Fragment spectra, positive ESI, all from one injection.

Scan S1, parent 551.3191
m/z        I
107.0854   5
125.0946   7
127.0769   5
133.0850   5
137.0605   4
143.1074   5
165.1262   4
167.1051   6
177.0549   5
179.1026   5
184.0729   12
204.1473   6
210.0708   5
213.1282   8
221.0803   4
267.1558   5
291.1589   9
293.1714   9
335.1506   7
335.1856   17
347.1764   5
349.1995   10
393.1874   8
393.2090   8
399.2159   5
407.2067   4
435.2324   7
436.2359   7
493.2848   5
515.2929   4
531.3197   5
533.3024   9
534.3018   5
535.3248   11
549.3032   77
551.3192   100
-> By mass alone: 127.0769 C7H11O2+, 107.0854 C8H11+. Eluted at 4.5 min.

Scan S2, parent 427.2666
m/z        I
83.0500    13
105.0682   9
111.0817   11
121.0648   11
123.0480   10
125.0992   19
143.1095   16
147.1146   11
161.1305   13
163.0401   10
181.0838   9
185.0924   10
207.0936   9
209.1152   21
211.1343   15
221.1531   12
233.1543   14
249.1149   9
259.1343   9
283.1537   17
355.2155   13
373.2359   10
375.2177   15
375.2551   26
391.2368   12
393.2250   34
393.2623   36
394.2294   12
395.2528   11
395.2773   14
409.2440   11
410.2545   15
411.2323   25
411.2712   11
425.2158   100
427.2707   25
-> Neutral losses: 3 H2O to 373.2359. By mass alone: 111.0817 C7H11O+, 83.0500 C5H7O+. Eluted at 4.5 min.

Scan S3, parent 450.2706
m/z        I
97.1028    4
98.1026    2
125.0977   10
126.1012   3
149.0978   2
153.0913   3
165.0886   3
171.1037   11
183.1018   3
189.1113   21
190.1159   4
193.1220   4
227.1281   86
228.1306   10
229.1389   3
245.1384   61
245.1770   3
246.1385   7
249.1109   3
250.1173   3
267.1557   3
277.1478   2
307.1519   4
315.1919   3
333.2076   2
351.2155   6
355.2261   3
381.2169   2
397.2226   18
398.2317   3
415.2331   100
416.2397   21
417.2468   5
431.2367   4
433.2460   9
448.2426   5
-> Tentative composition C21H40NO9+. Eluted at 4.6 min.
Assigned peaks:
  171.1037: C12H13N+•
  189.1113: C9H17O4+
  227.1281: C12H19O4+
  245.1384: C12H21O5+
  351.2155: C20H31O5+
  397.2226: C21H33O7+
  415.2331: C21H35O8+
  416.2397: C21H36O8+•
  433.2460: C21H37O9+

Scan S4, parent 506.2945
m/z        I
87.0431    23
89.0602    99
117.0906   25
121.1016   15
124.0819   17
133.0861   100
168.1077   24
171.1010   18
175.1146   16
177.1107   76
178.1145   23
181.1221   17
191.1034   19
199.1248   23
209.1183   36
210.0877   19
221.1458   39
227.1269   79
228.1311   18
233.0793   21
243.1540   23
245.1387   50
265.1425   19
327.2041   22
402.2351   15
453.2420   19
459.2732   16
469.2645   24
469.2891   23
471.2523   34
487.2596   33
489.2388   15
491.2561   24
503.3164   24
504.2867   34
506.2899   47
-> Tentative composition C24H44NO10+. A better scan would help confirm this. Eluted at 4.6 min.
Assigned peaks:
  87.0431: C4H7O2+
  89.0602: C4H9O2+
  117.0906: C6H13O2+
  121.1016: C9H13+
  133.0861: C6H13O3+
  171.1010: C9H15O3+
  181.1221: C11H17O2+
  209.1183: C12H17O3+
  210.0877: C11H14O4+•
  227.1269: C12H19O4+
  245.1387: C12H21O5+
  265.1425: C15H21O4+
  327.2041: C14H31O8+
  402.2351: C16H36NO10+

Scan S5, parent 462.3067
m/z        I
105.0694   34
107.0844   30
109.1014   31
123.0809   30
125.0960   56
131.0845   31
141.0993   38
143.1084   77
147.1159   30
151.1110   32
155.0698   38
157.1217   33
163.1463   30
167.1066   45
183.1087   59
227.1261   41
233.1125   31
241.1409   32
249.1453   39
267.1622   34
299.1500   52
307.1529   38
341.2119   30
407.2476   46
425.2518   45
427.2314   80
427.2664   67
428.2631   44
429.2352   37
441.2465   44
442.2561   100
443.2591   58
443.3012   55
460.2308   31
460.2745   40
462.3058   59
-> Tentative composition C23H44NO8+. The call may need more than this one scan. Some main peaks are unassigned, so the spectrum may be mixed. Eluted at 4.6 min.

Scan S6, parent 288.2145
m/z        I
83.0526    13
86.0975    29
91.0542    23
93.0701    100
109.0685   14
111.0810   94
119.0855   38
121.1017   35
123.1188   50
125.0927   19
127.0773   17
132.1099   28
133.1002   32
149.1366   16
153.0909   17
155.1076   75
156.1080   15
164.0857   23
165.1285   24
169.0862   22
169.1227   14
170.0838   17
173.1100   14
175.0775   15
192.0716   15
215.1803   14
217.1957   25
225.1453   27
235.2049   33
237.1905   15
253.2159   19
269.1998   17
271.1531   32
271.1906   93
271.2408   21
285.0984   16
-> Tentative composition C15H30NO4+. A better scan would help confirm this. Eluted at 4.6 min.

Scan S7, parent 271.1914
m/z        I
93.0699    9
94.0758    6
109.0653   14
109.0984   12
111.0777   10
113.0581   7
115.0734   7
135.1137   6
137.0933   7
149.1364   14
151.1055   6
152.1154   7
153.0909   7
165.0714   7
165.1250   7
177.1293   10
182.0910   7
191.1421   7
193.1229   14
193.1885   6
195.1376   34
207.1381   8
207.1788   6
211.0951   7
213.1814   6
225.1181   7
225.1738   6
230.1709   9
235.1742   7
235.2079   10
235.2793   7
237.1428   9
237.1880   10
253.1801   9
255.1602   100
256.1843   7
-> Tentative composition C15H27O4+. Eluted at 4.6 min.
Assigned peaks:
  93.0699: C7H9+
  109.0653: C7H9O+
  153.0909: C9H13O2+
  191.1421: C13H19O+
  193.1229: C12H17O2+
  195.1376: C12H19O2+
  207.1381: C13H19O2+
  253.1801: C15H25O3+
  255.1602: C14H23O4+

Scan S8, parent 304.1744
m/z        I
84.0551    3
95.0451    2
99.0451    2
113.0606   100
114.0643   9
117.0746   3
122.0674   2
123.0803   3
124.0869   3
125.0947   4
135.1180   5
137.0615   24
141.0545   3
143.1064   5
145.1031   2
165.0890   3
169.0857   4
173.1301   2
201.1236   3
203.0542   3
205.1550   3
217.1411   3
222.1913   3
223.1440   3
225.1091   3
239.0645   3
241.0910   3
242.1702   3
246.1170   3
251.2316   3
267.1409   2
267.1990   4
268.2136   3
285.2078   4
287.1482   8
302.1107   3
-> Tentative composition C14H26NO6+. Eluted at 4.7 min.
Assigned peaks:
  113.0606: C6H9O2+
  135.1180: C10H15+
  143.1064: C8H15O2+
  287.1482: C14H23O6+

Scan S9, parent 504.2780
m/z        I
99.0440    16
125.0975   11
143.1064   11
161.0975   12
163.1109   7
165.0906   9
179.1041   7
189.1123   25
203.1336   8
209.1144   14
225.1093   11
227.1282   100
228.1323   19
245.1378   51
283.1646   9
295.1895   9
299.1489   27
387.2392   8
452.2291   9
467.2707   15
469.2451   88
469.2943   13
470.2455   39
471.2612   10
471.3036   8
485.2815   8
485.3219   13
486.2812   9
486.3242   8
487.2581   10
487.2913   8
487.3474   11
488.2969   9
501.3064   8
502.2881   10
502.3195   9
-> Neutral losses: H2O + NH3 to 469.2451. By mass alone: 125.0975 C8H13O+. Eluted at 4.7 min.

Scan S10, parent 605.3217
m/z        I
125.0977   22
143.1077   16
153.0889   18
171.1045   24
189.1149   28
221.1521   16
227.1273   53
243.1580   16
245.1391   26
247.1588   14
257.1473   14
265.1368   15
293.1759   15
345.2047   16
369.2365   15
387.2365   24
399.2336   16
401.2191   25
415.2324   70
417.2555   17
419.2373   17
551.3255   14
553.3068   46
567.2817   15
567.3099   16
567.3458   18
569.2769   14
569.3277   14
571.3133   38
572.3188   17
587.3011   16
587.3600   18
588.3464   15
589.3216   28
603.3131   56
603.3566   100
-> By mass alone: 143.1077 C8H15O2+. Eluted at 4.9 min.

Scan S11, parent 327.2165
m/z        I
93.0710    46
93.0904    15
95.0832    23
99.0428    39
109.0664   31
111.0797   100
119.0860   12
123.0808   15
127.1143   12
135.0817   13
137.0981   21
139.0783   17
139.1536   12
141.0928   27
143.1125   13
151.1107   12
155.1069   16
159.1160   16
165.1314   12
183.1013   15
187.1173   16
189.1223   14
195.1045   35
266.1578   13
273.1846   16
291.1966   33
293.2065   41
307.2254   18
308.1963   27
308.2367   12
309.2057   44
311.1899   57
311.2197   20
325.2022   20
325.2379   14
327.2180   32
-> Tentative composition C18H31O5+. A better scan would help confirm this. Eluted at 5.0 min.

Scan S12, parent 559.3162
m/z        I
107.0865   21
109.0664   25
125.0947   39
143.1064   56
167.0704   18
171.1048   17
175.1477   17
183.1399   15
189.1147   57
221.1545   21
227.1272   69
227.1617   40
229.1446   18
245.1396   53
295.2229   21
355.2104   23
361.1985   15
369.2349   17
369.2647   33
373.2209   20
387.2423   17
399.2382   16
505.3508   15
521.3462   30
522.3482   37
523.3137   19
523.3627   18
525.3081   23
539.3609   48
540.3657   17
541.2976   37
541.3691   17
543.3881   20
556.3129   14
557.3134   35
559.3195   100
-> By mass alone: 107.0865 C8H11+. Eluted at 5.0 min.

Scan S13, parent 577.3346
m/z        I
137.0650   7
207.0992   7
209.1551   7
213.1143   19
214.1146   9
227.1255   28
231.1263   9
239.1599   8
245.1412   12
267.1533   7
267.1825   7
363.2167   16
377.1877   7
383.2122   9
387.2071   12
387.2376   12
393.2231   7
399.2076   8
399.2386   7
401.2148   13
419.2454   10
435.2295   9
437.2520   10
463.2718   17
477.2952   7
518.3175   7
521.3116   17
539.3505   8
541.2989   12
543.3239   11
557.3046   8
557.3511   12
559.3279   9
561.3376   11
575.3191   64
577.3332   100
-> Neutral losses: H2O to 559.3279. Eluted at 5.1 min.

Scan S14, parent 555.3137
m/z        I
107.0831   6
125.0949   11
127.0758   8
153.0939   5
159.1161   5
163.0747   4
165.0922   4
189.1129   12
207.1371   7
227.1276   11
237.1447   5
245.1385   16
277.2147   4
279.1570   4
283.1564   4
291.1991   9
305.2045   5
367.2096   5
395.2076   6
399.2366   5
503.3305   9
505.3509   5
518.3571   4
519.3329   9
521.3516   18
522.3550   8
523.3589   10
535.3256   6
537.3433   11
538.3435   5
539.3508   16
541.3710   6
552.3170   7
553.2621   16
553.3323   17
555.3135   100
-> Tentative composition C27H48NaO10+. This ion alone may not settle the call. Eluted at 5.1 min.

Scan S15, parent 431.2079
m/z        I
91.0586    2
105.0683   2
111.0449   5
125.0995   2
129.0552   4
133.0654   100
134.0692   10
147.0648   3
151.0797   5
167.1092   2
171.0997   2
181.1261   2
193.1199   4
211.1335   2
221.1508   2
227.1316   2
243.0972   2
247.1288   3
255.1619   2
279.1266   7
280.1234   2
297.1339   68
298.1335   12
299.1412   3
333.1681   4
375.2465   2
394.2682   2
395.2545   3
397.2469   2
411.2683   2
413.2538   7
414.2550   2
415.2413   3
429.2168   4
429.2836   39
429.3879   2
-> Tentative composition C24H31O7+. A better scan would help confirm this. Eluted at 5.1 min.
Assigned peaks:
  111.0449: C6H7O2+
  129.0552: C6H9O3+
  133.0654: C9H9O+
  297.1339: C15H21O6+

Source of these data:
Source given for the study: Homo sapiens
Acquired on: maXis
Preparation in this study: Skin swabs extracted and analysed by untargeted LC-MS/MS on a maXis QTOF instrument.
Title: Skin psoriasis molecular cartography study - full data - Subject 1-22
Tags: Skin, Psoriasis
